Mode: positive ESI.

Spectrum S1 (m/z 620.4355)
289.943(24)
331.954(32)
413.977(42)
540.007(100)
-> Best ion formula, uncertain: C32H63NO8P+. This scan alone may not settle the call. Some main peaks are unassigned, so the spectrum may be mixed. Elutes at 821 s.

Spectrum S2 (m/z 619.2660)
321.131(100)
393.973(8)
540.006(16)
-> Best ion formula, uncertain: C30H44NaO12+. Confidence 0.72. Elutes at 343 s.

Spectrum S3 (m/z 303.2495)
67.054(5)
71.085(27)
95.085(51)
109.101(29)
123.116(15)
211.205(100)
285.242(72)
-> Formula candidates: C17H35O4+, score 0.87. The first would be C17H34O4 as [M+H]+. Under C17H35O4+: fragments: 285.242 C17H33O3+, 211.205 C14H27O+, 123.116 C9H15+, 109.101 C8H13+, 95.085 C7H11+, 71.085 C5H11+, 67.054 C5H7+. Elutes at 783 s.

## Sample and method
Acquired on: impact II
Preparation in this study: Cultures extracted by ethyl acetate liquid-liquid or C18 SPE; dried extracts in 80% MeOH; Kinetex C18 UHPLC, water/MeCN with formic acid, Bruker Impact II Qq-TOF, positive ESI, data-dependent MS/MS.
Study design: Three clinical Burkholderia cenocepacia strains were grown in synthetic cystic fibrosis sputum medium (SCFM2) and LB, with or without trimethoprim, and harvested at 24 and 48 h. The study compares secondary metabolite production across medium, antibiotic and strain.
Sample: material: pyrazine N-oxide standard; run type: standard
Title: Burkholderia trimethoprim SCFM2vsLB
